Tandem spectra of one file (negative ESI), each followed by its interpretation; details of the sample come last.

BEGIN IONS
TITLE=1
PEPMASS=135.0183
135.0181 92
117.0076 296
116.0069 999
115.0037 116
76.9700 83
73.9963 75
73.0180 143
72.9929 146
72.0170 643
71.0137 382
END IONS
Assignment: No annotation. The spectrum may be mixed. RT = 16.7 min CE 77.

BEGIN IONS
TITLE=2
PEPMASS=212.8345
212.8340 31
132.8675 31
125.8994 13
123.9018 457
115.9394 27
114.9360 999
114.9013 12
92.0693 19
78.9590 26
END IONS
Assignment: Likely inorganic or metal-containing ion. RT = 16.6 min CE 77.

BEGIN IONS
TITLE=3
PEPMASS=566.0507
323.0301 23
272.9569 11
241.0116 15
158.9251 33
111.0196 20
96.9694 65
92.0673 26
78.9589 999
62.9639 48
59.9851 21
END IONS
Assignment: [M-H]- of C15H24N2O17P2; a weak lead is Uridine diphosphate glucose, O=c1nc(O)ccn1C1OC(COP(=O)(O)OP(=O)(O)OC2OC(CO)C(O)C(O)C2O)C(O)C1O or something close to it. Likely class: Pyrimidine nucleotides. The selected precursor is its M+1 isotope peak. RT = 16.6 min CE 77.

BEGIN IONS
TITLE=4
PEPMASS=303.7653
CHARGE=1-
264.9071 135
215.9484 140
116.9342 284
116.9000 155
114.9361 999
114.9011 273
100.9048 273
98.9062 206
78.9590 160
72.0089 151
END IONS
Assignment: Likely inorganic or metal-containing ion. The spectrum may be mixed. RT = 16.9 min CE 77.

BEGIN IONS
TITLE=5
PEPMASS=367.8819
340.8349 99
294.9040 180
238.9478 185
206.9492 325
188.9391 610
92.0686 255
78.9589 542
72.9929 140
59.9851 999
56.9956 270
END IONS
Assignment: Likely inorganic or metal-containing ion. RT = 16.7 min CE 77.

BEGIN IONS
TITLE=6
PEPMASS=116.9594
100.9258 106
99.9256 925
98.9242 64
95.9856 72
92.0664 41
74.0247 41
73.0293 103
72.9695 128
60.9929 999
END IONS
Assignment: Likely inorganic or metal-containing ion. RT = 17.1 min CE 77.

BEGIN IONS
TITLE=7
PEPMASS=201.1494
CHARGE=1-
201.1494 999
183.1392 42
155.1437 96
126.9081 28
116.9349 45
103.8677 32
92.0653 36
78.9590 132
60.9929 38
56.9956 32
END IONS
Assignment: Composition C11H21O3-; not identified further. RT = 17.0 min CE 77.

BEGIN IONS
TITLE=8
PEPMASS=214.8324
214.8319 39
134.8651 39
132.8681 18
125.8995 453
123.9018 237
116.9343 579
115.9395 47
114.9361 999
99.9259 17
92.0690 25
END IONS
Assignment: Likely inorganic or metal-containing ion. RT = 16.8 min CE 77.

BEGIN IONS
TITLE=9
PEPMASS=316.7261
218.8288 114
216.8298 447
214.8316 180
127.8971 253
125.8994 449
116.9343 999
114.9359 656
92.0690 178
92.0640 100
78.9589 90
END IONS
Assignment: Likely inorganic or metal-containing ion. RT = 16.8 min CE 77.

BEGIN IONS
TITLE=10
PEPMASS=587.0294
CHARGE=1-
360.9702 10
323.0273 10
312.9493 18
241.0112 19
240.9285 28
211.0008 10
198.9179 27
96.9694 42 H2O4P-
78.9589 999 O3P-
62.9639 26
END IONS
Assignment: [M+Na-2H]- of C15H24N2O17P2; a weak lead is Uridine diphosphate glucose, O=c1nc(O)ccn1C1OC(COP(=O)(O)OP(=O)(O)OC2OC(CO)C(O)C(O)C2O)C(O)C1O or something close to it. Likely class: Pyrimidine nucleotides. Another ion of the same compound would help confirm this. RT = 16.8 min CE 77.

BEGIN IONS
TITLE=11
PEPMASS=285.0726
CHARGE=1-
231.8969 61
155.0460 264 C6H7N2O3-
128.0433 62
128.0351 393 C5H6NO3-
116.9343 123
114.9359 409
113.0353 104 C4H5N2O2-
96.0089 999 C4H2NO2-
78.9589 284
58.0296 166 C2H4NO-
END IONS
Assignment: Best ion formula, uncertain: C11H13N2O7-. RT = 17.1 min CE 77.

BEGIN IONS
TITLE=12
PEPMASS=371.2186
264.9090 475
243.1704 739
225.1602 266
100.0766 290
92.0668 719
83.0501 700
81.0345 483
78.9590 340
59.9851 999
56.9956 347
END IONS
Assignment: Mass differences fit C6H10O4 to 225.1602. RT = 16.9 min CE 77.

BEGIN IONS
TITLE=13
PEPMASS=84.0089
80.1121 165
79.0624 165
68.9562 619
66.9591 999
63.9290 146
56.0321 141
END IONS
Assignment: Best ion formula, uncertain: C3H2NO2-. RT = 16.7 min CE 77.

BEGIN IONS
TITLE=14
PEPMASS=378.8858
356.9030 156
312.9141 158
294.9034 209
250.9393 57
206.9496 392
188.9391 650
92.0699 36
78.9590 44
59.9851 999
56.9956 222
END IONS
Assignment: Likely inorganic or metal-containing ion. RT = 16.6 min CE 77.

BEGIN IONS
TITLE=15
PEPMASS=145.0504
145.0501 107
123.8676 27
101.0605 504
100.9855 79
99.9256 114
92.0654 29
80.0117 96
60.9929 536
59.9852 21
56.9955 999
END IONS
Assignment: Composition C6H9O4-; not identified further. The spectrum may be mixed. RT = 16.7 min CE 77.

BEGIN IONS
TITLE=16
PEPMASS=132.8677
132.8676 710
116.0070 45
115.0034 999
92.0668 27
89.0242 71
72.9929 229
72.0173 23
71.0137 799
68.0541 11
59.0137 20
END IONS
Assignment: No confident match or formula. The spectrum may be mixed. RT = 16.8 min CE 77.

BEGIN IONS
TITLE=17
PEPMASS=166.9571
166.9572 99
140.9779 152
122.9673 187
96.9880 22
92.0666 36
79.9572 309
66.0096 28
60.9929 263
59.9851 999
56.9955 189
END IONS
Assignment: Likely inorganic or metal-containing ion. RT = 16.8 min CE 77.

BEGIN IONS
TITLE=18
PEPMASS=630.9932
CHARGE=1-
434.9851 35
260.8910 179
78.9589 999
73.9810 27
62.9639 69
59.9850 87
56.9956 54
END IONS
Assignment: Likely inorganic or metal-containing ion. RT = 16.6 min CE 77.

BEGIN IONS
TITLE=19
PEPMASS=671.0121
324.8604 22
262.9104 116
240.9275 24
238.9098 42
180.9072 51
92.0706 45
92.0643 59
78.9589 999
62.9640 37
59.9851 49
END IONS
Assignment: Likely inorganic or metal-containing ion. RT = 16.7 min CE 77.

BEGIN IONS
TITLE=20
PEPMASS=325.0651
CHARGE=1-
196.0211 149
168.0277 999 C5H7NNaO4-
155.0459 151 C6H7N2O3-
114.9368 134
100.0403 261 C4H6NO2-
98.0244 169 C4H4NO2-
92.0710 224 C3H10NO2-
92.0657 351
78.9590 290
59.9850 149
END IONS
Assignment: [M+Na-2H]- of C11H16N2O8; probably spaglumic acid, CC(=O)NC(CC(=O)O)C(=O)NC(CCC(=O)O)C(=O)O or a near isomer. Likely class: Carboxylic acids and derivatives. Another ion of the same compound would help confirm this. RT = 17.1 min CE 77.

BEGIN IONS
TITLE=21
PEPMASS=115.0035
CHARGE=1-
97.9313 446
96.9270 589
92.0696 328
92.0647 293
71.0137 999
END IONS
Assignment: C4H3O4-; most likely C4H4O4 as [M-H]-. No structure assigned. The spectrum may be mixed. RT = 17.0 min CE 77.

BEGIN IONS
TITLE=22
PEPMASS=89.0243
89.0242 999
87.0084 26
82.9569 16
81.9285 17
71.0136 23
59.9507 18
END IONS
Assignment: C3H5O3-; most likely C3H6O3 as [M-H]-. No structure assigned. RT = 16.9 min CE 77.

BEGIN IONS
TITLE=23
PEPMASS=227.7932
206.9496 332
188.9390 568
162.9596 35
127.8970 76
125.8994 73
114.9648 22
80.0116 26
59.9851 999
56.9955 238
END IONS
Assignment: Likely inorganic or metal-containing ion. RT = 16.7 min CE 77.

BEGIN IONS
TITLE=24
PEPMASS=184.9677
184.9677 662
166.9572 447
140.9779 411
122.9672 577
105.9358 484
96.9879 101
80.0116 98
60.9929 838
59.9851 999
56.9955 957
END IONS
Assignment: Mass differences fit H2O to 166.9572, CO2 to 140.9779. RT = 16.9 min CE 77.

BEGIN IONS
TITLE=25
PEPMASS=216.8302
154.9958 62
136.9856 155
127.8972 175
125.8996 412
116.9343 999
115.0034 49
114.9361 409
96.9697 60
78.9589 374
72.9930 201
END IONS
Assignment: Likely inorganic or metal-containing ion. RT = 16.7 min CE 77.

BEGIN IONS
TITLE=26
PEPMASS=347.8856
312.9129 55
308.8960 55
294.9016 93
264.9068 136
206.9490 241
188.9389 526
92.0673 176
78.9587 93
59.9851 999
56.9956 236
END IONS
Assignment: Likely inorganic or metal-containing ion. RT = 16.7 min CE 77.

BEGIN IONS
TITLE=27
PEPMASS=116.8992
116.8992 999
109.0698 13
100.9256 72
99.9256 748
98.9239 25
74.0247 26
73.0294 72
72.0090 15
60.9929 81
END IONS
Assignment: Likely inorganic or metal-containing ion. RT = 16.9 min CE 77.

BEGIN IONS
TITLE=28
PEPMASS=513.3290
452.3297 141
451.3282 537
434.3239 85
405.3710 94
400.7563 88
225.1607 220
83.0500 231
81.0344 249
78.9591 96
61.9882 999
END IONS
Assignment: Tentative formulas, best first: C25H45N4O7- (score 0.08, explains 64%). RT = 16.7 min CE 77.

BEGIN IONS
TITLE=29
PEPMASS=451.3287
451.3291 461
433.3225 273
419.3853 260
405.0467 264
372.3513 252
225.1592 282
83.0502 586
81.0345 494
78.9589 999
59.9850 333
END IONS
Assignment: No annotation. RT = 16.7 min CE 77.

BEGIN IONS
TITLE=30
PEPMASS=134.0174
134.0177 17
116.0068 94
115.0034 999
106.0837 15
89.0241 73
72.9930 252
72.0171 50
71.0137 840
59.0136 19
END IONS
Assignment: Likely Malic acid, O=C(O)CC(O)C(=O)O (C4H6O5, [M-H]-). The selected precursor is its M+1 isotope peak. RT = 16.6 min CE 77.

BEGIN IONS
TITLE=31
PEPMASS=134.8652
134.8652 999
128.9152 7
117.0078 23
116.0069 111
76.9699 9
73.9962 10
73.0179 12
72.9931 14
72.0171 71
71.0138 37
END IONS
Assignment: No annotation. RT = 16.6 min CE 77.

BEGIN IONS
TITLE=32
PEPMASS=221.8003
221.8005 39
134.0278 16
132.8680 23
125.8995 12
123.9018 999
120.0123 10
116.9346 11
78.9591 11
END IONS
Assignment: Likely inorganic or metal-containing ion. RT = 16.9 min CE 77.

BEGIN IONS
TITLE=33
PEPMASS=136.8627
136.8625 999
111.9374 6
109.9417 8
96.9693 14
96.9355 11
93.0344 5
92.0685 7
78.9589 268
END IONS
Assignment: Likely inorganic or metal-containing ion. RT = 17.1 min CE 77.

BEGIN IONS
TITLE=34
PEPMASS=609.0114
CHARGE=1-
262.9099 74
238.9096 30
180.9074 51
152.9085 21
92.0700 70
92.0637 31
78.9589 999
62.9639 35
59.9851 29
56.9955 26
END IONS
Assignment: Likely inorganic or metal-containing ion. RT = 16.6 min CE 77.

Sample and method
Instrument: Thermo Q Exactive Orbitrap
Study design: Ovarian cancer cell lines OVCAR-5 and CaOV3 and their carboplatin-resistant derivatives were compared by untargeted metabolomics to find features of chemoresistance. Media-only controls, extraction blanks and pooled QCs were also run.
Method: MS/MS negative mode
Run type: pooled QC
This injection: chromatography: HILIC; SeQuant ZIC-pHILIC (150 x 4.2 mm, 5 um); material: Cultured cells
Title: Chemoresistant Cancer Cell Lines are Characterized by Migratory, Amino Acid Metabolism, Protein Catabolism and IFN1 Signalling Perturbations
Repository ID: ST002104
